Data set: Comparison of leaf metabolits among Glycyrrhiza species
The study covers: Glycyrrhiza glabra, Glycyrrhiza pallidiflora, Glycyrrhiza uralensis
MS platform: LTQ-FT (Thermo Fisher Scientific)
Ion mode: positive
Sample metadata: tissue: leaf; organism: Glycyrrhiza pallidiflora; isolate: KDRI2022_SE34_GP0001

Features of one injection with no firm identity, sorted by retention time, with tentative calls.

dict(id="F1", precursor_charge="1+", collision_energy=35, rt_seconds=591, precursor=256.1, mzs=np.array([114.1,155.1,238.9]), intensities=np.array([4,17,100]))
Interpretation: Tentative composition C9H22NO7+. The call may need more than this one scan.

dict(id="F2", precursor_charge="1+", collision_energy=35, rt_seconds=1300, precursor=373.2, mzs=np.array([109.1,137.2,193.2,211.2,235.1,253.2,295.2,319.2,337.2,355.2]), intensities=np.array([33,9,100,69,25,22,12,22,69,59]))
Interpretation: Tentative composition C19H33O7+. The call may need more than this one scan.

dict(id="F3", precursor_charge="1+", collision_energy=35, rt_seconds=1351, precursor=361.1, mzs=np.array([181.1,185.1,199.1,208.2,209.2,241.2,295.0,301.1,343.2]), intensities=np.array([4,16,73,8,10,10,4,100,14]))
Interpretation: Tentative composition C14H26NaO9+. The call may need more than this one scan.

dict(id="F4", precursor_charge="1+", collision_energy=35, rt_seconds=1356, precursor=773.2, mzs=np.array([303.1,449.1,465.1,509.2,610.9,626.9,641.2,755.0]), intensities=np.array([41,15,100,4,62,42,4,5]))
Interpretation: Tentative composition C33H41O21+. The call may need more than this one scan. Estimated probability 0.67.

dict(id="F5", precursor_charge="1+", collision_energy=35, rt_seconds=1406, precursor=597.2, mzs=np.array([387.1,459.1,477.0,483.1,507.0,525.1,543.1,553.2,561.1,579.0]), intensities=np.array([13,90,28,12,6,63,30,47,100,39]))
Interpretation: Tentative composition C27H33O15+. The call may need more than this one scan.

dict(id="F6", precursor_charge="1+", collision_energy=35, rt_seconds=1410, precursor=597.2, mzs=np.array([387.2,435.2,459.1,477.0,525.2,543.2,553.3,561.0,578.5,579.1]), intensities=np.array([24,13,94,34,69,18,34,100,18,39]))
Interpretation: Tentative composition C27H33O15+. The call may need more than this one scan.

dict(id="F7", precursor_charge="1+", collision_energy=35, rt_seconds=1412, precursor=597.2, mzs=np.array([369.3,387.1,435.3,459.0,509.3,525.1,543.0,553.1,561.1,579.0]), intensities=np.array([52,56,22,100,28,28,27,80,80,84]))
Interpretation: Tentative composition C27H33O15+. The call may need more than this one scan.

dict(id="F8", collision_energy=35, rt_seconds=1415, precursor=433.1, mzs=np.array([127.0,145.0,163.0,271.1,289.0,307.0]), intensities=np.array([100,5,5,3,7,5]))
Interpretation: Tentative composition C18H25O12+. The call may need more than this one scan. Estimated probability 0.69.

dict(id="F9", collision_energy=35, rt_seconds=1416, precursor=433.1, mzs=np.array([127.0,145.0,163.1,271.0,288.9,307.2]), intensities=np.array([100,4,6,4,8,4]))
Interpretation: Tentative composition C18H25O12+. The call may need more than this one scan.

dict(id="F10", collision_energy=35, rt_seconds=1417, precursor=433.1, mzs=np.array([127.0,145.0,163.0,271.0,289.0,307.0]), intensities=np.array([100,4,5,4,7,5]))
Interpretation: Tentative composition C18H25O12+. The call may need more than this one scan. Estimated probability 0.70.

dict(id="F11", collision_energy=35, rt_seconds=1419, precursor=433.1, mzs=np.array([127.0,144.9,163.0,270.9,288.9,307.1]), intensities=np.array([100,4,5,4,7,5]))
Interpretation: Tentative composition C18H25O12+. The call may need more than this one scan.

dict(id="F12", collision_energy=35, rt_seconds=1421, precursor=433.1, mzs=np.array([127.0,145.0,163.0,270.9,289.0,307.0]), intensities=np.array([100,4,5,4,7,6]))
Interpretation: Tentative composition C18H25O12+. The call may need more than this one scan.

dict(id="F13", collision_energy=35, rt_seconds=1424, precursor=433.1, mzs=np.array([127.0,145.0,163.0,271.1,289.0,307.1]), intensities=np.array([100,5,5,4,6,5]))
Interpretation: Tentative composition C18H25O12+. The call may need more than this one scan.

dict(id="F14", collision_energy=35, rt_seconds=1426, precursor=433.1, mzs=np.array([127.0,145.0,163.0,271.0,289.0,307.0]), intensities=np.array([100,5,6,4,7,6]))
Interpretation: Tentative composition C18H25O12+. The call may need more than this one scan. Estimated probability 0.67.

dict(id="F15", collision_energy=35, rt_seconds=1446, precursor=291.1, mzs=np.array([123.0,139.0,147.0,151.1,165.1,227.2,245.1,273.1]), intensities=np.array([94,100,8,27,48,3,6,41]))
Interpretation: Tentative composition C15H15O6+. The call may need more than this one scan.

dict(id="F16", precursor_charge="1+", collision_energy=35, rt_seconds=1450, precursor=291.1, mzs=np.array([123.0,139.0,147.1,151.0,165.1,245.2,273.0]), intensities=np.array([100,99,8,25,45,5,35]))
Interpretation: Tentative composition C15H15O6+. The call may need more than this one scan.

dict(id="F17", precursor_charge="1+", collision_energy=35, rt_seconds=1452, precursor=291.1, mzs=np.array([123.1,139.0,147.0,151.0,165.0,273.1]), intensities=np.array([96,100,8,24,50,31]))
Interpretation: Tentative composition C15H15O6+. The call may need more than this one scan.

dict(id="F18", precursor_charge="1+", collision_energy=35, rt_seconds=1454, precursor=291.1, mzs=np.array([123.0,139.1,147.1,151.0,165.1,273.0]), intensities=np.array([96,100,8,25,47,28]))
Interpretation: Tentative composition C15H15O6+. The call may need more than this one scan.

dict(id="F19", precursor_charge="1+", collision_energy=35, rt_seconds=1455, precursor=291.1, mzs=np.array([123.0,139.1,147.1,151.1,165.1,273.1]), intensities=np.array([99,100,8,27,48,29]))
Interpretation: Tentative composition C15H15O6+. The call may need more than this one scan. Estimated probability 0.77.
Candidates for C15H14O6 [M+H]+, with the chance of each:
epicatechin, Oc1cc(O)c2c(c1)OC(c1ccc(O)c(O)c1)C(O)C2, p=44%
other, p=56%

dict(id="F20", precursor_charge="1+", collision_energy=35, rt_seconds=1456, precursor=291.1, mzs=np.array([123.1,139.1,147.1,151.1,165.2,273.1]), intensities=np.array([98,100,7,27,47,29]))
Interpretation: Tentative composition C15H15O6+. The call may need more than this one scan.

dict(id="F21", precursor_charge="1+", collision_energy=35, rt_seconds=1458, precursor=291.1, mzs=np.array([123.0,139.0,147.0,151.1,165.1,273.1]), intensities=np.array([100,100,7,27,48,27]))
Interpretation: Tentative composition C15H15O6+. The call may need more than this one scan.

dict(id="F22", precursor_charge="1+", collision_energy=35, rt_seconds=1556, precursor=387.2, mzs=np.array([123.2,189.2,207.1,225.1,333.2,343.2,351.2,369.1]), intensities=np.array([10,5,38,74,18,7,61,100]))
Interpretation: Tentative composition C19H31O8+. The call may need more than this one scan.

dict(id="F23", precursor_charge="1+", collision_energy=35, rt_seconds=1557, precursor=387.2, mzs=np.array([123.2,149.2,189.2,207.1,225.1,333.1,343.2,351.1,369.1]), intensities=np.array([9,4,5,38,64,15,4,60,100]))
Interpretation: Tentative composition C19H31O8+. The call may need more than this one scan.

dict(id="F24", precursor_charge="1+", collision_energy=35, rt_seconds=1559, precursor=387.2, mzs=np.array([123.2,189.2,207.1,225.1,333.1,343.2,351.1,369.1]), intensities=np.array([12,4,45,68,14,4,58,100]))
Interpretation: Tentative composition C19H31O8+. The call may need more than this one scan.

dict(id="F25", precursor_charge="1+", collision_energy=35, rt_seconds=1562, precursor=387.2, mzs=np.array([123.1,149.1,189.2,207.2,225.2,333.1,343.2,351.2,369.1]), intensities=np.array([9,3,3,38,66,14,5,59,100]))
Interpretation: Tentative composition C19H31O8+. The call may need more than this one scan.

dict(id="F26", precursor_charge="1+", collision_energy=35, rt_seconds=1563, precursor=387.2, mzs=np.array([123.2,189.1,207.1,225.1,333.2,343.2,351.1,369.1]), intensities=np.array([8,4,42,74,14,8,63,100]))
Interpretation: Tentative composition C19H31O8+. The call may need more than this one scan.

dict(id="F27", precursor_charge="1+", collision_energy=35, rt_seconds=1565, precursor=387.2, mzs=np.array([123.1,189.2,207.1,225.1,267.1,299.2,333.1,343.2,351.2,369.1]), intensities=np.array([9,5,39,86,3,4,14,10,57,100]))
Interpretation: Tentative composition C19H31O8+. The call may need more than this one scan.

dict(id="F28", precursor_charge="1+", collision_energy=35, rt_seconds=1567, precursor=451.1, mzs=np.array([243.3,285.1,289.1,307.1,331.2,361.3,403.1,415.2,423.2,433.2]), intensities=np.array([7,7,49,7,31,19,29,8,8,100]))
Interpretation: Tentative composition C21H23O11+. The call may need more than this one scan.

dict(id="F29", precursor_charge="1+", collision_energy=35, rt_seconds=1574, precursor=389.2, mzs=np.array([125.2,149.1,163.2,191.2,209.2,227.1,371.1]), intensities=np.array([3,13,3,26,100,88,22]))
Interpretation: Tentative composition C19H33O8+. The call may need more than this one scan.

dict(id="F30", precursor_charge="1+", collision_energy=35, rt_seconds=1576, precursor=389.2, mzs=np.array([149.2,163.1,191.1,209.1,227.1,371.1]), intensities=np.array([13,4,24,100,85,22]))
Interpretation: Tentative composition C19H33O8+. The call may need more than this one scan. Estimated probability 0.84.

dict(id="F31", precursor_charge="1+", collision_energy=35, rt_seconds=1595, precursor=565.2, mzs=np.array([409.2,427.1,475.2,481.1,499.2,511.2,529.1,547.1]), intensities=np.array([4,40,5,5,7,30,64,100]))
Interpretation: Tentative composition C26H29O14+. The call may need more than this one scan.

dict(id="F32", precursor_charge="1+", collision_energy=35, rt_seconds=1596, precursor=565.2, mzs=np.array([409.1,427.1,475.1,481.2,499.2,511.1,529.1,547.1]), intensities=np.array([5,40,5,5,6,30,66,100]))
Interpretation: Tentative composition C26H29O14+. The call may need more than this one scan.

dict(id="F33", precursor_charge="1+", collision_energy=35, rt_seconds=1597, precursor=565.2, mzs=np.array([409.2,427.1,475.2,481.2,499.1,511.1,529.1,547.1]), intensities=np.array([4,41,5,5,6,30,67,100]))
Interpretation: Tentative composition C26H29O14+. The call may need more than this one scan.

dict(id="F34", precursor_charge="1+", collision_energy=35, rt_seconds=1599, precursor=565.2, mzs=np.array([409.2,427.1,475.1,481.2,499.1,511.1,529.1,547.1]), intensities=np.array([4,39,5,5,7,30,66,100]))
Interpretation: Tentative composition C26H29O14+. The call may need more than this one scan.
